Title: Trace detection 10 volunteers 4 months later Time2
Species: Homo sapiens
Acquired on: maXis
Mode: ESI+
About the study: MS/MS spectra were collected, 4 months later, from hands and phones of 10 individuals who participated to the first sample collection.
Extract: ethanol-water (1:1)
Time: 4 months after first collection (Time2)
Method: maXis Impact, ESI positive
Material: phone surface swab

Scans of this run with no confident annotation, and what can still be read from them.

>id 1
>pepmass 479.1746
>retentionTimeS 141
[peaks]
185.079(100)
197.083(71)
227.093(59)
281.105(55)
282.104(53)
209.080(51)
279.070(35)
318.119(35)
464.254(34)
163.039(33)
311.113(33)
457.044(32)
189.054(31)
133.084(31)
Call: [M+H]+ of C20H30O13; a weak lead is Kelampayoside A, COc1cc(OC2OC(COC3OCC(O)(CO)C3O)C(O)C(O)C2O)cc(OC)c1OC or something close to it.
Peak formulas, by exact mass: m/z 133.084 C6H13O3+; m/z 163.039 C9H7O3+; m/z 185.079 C9H13O4+; m/z 189.054 C11H9O3+; m/z 197.083 C10H13O4+; m/z 209.080 C11H13O4+; m/z 227.093 C11H15O5+; m/z 279.070 C10H15O9+; m/z 311.113 C15H19O7+ (C5H12O6 lost)
Structure candidates for C20H30O13 [M+H]+, most likely first: Kelampayoside A, COc1cc(OC2OC(COC3OCC(O)(CO)C3O)C(O)C(O)C2O)cc(OC)c1OC 0.15; COc1cc(OC2OC(COC3OCC(O)C(O)C3O)C(O)C(O)C2O)cc(OC)c1OC 0.04; none of these 0.81

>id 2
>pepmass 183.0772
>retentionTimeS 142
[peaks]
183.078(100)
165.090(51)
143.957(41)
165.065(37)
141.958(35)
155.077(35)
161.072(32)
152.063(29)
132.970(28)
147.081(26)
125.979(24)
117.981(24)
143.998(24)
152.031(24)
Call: Ion formula probably C6H16O4P+. This spectrum alone may not be enough to confirm it. Much of the strong signal is not assigned to this ion.

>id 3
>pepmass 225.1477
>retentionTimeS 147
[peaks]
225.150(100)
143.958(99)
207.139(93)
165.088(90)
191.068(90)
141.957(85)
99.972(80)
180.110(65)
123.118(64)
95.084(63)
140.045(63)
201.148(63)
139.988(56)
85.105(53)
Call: Ion formula probably C13H21O3+. A better scan would help confirm this. Much of the strong signal is not assigned to this ion.

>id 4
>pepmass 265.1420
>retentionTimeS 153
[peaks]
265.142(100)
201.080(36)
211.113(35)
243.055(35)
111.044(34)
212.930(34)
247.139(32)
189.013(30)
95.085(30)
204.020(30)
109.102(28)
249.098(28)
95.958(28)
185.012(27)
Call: Composition C15H21O4+; not identified further. A better scan would help confirm this. Much of the strong signal is not assigned to this ion.

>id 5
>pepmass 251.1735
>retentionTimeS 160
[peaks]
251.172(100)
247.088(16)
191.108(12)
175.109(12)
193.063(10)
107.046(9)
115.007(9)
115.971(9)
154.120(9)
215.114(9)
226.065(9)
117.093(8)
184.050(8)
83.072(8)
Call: Ion formula probably C12H24N2NaO2+. Another ion of the same compound would help confirm this.

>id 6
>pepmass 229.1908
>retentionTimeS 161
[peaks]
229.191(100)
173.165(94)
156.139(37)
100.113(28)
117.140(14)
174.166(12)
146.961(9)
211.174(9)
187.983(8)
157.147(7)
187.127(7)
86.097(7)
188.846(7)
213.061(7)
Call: Ion formula probably C12H25N2O2+.
Peak formulas, by exact mass: m/z 86.097 C5H12N+ (C7H13NO2 lost); m/z 100.113 C6H14N+ (C6H11NO2 lost); m/z 117.140 C6H17N2+ (C6H8O2 lost); m/z 156.139 C9H18NO+ (C3H7NO lost); m/z 173.165 C9H21N2O+ (C3H4O lost); m/z 229.191 C12H25N2O2+ precursor
Structure candidates for C12H24N2O2 [M+H]+, most likely first: N-[6-(propanoylamino)hexyl]propanamide, CCC(=O)NCCCCCCNC(=O)CC 0.29; N-[5-(propanoylamino)pentyl]butanamide, CCCC(=O)NCCCCCNC(=O)CC 0.06; none of these 0.65

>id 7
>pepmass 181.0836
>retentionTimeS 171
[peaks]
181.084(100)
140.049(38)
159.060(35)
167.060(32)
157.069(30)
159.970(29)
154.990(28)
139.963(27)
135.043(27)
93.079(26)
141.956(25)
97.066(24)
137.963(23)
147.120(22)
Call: Ion formula probably C10H13O3+. A better scan would help confirm this. Much of the strong signal is not assigned to this ion.

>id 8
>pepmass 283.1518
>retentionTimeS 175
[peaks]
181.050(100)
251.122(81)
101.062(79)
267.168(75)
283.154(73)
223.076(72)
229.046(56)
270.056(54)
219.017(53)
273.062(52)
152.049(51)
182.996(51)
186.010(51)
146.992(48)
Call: Ion formula probably C15H23O5+. A better scan would help confirm this. Much of the strong signal is not assigned to this ion.

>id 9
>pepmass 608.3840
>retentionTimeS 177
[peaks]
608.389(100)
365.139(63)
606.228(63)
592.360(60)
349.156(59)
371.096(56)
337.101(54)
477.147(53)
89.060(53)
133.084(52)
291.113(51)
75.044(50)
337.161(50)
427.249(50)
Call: Ion formula probably C26H58NO14+. A better scan would help confirm this. Much of the strong signal is not assigned to this ion.

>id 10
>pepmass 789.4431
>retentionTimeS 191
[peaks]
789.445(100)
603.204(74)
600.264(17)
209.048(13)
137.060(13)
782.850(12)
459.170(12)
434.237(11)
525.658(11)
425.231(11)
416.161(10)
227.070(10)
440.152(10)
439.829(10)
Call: Ion formula probably C34H70NaO18+. Another ion of the same compound would help confirm this.

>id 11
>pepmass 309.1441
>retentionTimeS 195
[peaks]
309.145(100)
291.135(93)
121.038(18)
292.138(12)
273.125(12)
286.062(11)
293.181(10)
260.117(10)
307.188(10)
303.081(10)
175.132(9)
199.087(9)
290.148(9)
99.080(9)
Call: C15H21N2O5+; most likely C15H20N2O5 as [M+H]+. No structure assigned. A better scan would help confirm this.
Peak formulas, by exact mass: m/z 99.080 C6H11O+; m/z 121.038 C6H5N2O+ (C9H16O4 lost); m/z 199.087 C12H11N2O+ (C3H10O4 lost); m/z 273.125 C15H17N2O3+ (2 H2O lost); m/z 291.135 C15H19N2O4+ (H2O lost); m/z 309.145 C15H21N2O5+ precursor

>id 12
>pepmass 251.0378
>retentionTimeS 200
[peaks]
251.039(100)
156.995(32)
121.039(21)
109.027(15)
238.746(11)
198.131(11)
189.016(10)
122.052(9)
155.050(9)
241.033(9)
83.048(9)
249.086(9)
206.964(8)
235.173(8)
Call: Tentatively Bisphenol S, O=S(=O)(c1ccc(O)cc1)c1ccc(O)cc1 (C12H10O4S, [M+H]+).

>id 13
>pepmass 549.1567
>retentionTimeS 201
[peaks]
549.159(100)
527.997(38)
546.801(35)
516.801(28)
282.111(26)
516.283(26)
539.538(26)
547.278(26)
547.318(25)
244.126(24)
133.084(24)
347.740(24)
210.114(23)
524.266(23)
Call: Ion formula probably C24H30NaO13+. Another ion of the same compound would help confirm this. Much of the strong signal is not assigned to this ion.

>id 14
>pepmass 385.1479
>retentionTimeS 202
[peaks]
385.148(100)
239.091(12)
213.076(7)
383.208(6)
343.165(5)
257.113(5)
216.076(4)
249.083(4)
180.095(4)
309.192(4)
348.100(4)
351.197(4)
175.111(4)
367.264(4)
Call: Composition C16H26NaO9+; not identified further. Another ion of the same compound would help confirm this.

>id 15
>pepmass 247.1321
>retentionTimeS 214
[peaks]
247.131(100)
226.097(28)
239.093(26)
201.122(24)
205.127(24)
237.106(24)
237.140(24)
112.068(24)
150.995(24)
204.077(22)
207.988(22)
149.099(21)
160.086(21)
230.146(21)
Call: Ion formula probably C15H19O3+. Another ion of the same compound would help confirm this. Much of the strong signal is not assigned to this ion.
